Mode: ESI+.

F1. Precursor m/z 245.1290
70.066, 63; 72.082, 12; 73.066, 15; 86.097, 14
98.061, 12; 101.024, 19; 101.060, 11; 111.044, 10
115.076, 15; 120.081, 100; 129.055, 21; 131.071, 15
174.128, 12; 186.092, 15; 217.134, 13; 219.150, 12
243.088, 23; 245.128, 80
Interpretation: Tentative composition C14H17N2O2+. RT 301 s.
Peak assignments: 245.128 C14H17N2O2+ precursor; 217.134 C13H17N2O+; 186.092 C12H12NO+; 174.128 C12H16N+; 120.081 C8H10N+; 115.076 C6H11O2+; 111.044 C6H7O2+; 101.060 C5H9O2+; 98.061 C5H8NO+; 86.097 C5H12N+; 73.066 C4H9O+; 72.082 C4H10N+; 70.066 C4H8N+
Structure candidates for C14H16N2O2 [M+H]+, most likely first: cyclo(L-Phe-D-Pro), O=C1NC(Cc2ccccc2)C(=O)N2CCCC12 (34%); none of these (66%)

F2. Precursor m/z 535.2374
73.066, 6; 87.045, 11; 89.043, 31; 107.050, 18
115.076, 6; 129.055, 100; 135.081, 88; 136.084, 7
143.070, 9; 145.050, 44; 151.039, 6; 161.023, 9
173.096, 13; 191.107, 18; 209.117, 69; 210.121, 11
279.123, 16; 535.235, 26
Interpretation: Small ions: 135.081 C9H11O+, 129.055 C6H9O3+, 115.076 C6H11O2+, 107.050 C7H7O+, 87.045 C4H7O2+. RT 301 s.

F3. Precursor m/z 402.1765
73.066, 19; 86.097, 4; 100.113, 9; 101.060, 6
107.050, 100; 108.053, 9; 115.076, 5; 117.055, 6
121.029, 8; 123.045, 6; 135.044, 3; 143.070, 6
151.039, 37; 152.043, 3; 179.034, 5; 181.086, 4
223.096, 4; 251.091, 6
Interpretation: Candidate ion formulas, none certain: C18H28NO9+ 0.34. Small ions: 123.045 C7H7O2+, 117.055 C5H9O3+, 115.076 C6H11O2+, 107.050 C7H7O+, 101.060 C5H9O2+, 100.113 C6H14N+. RT 301 s.

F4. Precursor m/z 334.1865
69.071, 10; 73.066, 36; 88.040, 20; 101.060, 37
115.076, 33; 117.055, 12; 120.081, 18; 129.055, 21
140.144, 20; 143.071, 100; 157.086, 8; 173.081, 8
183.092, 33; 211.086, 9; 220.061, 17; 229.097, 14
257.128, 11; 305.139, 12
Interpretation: Tentative composition C15H28NO7+. RT 302 s.
Peak assignments: 173.081 C8H13O4+; 157.086 C8H13O3+; 129.055 C6H9O3+; 117.055 C5H9O3+; 115.076 C6H11O2+; 101.060 C5H9O2+; 73.066 C4H9O+; 69.071 C5H9+

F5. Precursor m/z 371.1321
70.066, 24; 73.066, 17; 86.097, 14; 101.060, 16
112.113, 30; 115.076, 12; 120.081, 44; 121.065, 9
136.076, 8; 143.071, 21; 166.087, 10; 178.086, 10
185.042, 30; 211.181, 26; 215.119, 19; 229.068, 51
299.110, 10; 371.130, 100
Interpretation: Small ions: 121.065 C8H9O+, 120.081 C8H10N+, 115.076 C6H11O2+, 112.113 C7H14N+, 101.060 C5H9O2+, 86.097 C5H12N+. Possible markers: 120.081 (phenylalanine immonium), 86.097 (leucine or isoleucine immonium). RT 302 s.

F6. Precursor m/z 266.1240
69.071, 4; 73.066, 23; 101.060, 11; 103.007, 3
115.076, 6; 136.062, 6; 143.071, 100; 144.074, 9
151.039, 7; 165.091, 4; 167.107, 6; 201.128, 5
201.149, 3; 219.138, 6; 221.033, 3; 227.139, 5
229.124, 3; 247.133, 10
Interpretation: Candidate ion formulas, none certain: C11H16N5O3+ 0.10. Small ions: 136.062 C5H6N5+, 115.076 C6H11O2+, 101.060 C5H9O2+. RT 302 s.

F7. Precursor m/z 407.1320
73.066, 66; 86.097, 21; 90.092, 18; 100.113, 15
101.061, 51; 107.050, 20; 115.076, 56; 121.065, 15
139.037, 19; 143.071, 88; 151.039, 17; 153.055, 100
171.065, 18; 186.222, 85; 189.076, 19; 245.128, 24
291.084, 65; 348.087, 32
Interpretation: Small ions: 153.055 C8H9O3+, 121.065 C8H9O+, 115.076 C6H11O2+, 107.050 C7H7O+, 101.061 C5H9O2+, 100.113 C6H14N+, 90.092 C4H12NO+, 86.097 C5H12N+. Possible markers: 86.097 (leucine or isoleucine immonium). RT 303 s.

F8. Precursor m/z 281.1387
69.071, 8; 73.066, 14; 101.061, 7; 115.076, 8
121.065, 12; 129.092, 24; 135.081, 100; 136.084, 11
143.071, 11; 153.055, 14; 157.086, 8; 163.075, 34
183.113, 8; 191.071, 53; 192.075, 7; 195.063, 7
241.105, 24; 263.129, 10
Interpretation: C15H21O5+; most likely C15H20O5 as [M+H]+. No structure assigned. RT 303 s.
Peak assignments: 263.129 C15H19O4+; 191.071 C11H11O3+; 163.075 C10H11O2+; 157.086 C8H13O3+; 153.055 C8H9O3+; 135.081 C9H11O+; 129.092 C7H13O2+; 121.065 C8H9O+; 115.076 C6H11O2+; 101.061 C5H9O2+; 73.066 C4H9O+; 69.071 C5H9+

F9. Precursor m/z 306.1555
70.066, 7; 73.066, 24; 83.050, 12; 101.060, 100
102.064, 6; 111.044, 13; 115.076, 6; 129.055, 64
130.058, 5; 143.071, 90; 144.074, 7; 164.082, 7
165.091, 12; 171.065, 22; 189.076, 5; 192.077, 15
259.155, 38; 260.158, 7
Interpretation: Tentative composition C13H24NO7+. RT 304 s.
Peak assignments: 189.076 C8H13O5+; 171.065 C8H11O4+; 165.091 C10H13O2+; 129.055 C6H9O3+; 115.076 C6H11O2+; 111.044 C6H7O2+; 101.060 C5H9O2+; 83.050 C5H7O+; 73.066 C4H9O+

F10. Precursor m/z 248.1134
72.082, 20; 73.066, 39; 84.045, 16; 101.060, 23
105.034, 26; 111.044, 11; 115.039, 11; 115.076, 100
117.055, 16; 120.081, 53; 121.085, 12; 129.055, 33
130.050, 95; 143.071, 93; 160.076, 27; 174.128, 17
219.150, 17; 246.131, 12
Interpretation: Tentative composition C10H18NO6+. This scan alone may not settle the call. RT 304 s.
Peak assignments: 130.050 C5H8NO3+; 129.055 C6H9O3+; 120.081 C8H10N+; 117.055 C5H9O3+; 115.076 C6H11O2+; 115.039 C5H7O3+; 111.044 C6H7O2+; 105.034 C7H5O+; 101.060 C5H9O2+; 84.045 C4H6NO+; 73.066 C4H9O+; 72.082 C4H10N+

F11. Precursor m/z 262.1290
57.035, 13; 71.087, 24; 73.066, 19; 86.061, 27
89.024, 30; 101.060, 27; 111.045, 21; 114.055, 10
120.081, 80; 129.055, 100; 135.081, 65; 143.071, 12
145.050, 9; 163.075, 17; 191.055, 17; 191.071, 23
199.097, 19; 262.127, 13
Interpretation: Candidate ion formulas, none certain: C11H20NO6+ 0.40. Small ions: 129.055 C6H9O3+, 114.055 C5H8NO2+, 111.045 C6H7O2+, 101.060 C5H9O2+, 89.024 C3H5O3+, 86.061 C4H8NO+. RT 304 s.

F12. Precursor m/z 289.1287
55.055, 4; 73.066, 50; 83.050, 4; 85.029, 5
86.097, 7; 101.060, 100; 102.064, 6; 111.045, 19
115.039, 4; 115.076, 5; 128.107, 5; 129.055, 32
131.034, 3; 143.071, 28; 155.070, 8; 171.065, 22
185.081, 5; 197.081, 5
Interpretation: Small ions: 129.055 C6H9O3+, 128.107 C7H14NO+, 115.076 C6H11O2+, 111.045 C6H7O2+, 101.060 C5H9O2+, 86.097 C5H12N+, 85.029 C4H5O2+. RT 305 s.

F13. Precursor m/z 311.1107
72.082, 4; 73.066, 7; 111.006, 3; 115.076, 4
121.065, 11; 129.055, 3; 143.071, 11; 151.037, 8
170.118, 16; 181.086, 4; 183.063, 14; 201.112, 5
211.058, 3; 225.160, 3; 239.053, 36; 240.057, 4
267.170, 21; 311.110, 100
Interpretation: Tentative composition C13H20NaO7+. The call may need more than this one scan. RT 305 s.
Peak assignments: 311.110 C13H20NaO7+ precursor; 239.053 C9H12NaO6+; 211.058 C8H12NaO5+; 201.112 C10H17O4+; 183.063 C7H12NaO4+; 181.086 C10H13O3+; 151.037 C6H8NaO3+; 129.055 C6H9O3+; 121.065 C8H9O+; 115.076 C6H11O2+; 111.006 C3H4NaO3+; 73.066 C4H9O+

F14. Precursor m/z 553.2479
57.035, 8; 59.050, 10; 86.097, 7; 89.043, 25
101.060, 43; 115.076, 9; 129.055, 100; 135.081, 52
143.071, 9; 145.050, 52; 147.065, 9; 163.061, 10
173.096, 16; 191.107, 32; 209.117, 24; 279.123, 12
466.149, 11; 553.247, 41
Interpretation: Small ions: 135.081 C9H11O+, 129.055 C6H9O3+, 115.076 C6H11O2+, 101.060 C5H9O2+, 86.097 C5H12N+. RT 305 s.

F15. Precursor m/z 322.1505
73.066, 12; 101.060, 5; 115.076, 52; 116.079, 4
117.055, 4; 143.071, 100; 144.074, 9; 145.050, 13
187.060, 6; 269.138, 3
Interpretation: Tentative composition C13H24NO8+. RT 305 s.
Peak assignments: 187.060 C8H11O5+; 145.050 C6H9O4+; 117.055 C5H9O3+; 115.076 C6H11O2+; 101.060 C5H9O2+; 73.066 C4H9O+

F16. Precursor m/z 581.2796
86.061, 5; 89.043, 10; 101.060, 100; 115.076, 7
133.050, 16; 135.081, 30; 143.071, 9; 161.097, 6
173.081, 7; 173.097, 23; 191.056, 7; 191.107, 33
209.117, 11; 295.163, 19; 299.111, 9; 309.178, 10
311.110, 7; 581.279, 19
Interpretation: Small ions: 135.081 C9H11O+, 115.076 C6H11O2+, 101.060 C5H9O2+, 86.061 C4H8NO+. RT 306 s.

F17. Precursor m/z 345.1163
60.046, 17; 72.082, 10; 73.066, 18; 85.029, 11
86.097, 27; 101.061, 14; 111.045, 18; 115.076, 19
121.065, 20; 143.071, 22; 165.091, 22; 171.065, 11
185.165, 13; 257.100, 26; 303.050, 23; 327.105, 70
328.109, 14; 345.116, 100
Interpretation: Small ions: 121.065 C8H9O+, 115.076 C6H11O2+, 111.045 C6H7O2+, 101.061 C5H9O2+, 86.097 C5H12N+, 85.029 C4H5O2+. Possible markers: 86.097 (leucine or isoleucine immonium). RT 306 s.

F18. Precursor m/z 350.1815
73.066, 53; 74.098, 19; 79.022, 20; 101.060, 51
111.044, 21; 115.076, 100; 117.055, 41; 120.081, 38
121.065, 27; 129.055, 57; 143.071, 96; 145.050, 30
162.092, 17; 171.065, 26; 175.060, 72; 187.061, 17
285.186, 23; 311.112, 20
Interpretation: Tentative composition C15H28NO8+. RT 306 s.
Peak assignments: 187.061 C8H11O5+; 175.060 C7H11O5+; 171.065 C8H11O4+; 162.092 C10H12NO+; 145.050 C6H9O4+; 129.055 C6H9O3+; 121.065 C8H9O+; 117.055 C5H9O3+; 115.076 C6H11O2+; 111.044 C6H7O2+; 101.060 C5H9O2+; 73.066 C4H9O+

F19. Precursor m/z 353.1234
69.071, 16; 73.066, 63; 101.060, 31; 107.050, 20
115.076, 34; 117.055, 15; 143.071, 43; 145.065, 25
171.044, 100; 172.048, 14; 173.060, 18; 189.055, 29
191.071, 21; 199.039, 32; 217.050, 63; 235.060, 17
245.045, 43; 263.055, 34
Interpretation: Neutral losses: C6H10O5 to 191.071, C6H12O6 to 173.060. Small ions: 117.055 C5H9O3+, 115.076 C6H11O2+, 107.050 C7H7O+, 101.060 C5H9O2+. RT 308 s.

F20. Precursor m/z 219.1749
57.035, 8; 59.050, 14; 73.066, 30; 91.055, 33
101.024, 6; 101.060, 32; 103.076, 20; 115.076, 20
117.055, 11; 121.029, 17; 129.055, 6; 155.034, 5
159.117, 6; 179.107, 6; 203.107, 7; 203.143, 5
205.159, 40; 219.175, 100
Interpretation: Tentative composition C15H23O+. This scan alone may not settle the call. RT 308 s.

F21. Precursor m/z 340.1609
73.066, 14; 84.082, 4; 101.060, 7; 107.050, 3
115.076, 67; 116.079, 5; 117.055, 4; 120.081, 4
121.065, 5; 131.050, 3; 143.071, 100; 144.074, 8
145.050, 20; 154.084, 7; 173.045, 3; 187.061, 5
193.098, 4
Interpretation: Small ions: 115.076 C6H11O2+, 101.060 C5H9O2+. RT 308 s.

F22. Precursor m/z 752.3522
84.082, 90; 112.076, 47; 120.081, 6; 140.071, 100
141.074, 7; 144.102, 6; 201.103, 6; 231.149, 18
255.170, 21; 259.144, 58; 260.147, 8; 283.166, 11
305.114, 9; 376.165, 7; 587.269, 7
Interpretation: Candidate ion formulas, none certain: C41H51N3NaO9+ 0.18. Small ions: 144.102 C7H14NO2+, 140.071 C7H10NO2+, 120.081 C8H10N+, 112.076 C6H10NO+, 84.082 C5H10N+. Possible markers: 84.082 (lysine or pipecolate immonium). RT 308 s.

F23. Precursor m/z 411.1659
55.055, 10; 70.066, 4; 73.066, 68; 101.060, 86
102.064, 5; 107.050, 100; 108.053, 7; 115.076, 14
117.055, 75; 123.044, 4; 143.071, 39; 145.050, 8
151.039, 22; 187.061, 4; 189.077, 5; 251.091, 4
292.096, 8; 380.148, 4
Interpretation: Candidate ion formulas, none certain: C21H23N4O5+ 0.28; C20H27O9+ 0.18. Small ions: 117.055 C5H9O3+, 115.076 C6H11O2+, 107.050 C7H7O+, 101.060 C5H9O2+. RT 309 s.

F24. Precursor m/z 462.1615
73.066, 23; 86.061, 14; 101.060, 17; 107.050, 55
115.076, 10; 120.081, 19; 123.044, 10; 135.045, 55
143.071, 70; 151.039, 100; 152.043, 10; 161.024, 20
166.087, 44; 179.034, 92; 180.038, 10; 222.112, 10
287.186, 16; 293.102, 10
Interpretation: Candidate ion formulas, none certain: C19H28NO12+ 0.47. Small ions: 123.044 C7H7O2+, 120.081 C8H10N+, 115.076 C6H11O2+, 107.050 C7H7O+, 101.060 C5H9O2+, 86.061 C4H8NO+. Possible markers: 120.081 (phenylalanine immonium). RT 309 s.

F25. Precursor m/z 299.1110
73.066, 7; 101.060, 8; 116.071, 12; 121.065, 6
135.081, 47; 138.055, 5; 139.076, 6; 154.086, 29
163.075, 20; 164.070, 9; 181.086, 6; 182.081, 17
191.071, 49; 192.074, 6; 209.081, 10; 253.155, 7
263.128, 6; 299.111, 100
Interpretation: Tentative composition C12H20NaO7+. Another ion of the same compound would help confirm this. RT 309 s.
Peak assignments: 299.111 C12H20NaO7+ precursor; 209.081 C11H13O4+; 191.071 C11H11O3+; 181.086 C10H13O3+; 163.075 C10H11O2+; 139.076 C8H11O2+; 135.081 C9H11O+; 121.065 C8H9O+; 101.060 C5H9O2+; 73.066 C4H9O+

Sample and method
Organism: Fusarium fujikuroi
Instrument: Q Exactive
Material: culture extract
Treatment: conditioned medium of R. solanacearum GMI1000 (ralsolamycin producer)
Medium: high-nitrogen ICI medium (60 mM NH4NO3)
Study: Fusarium
Tags: Co-Culture 10% ICI 100% ICI
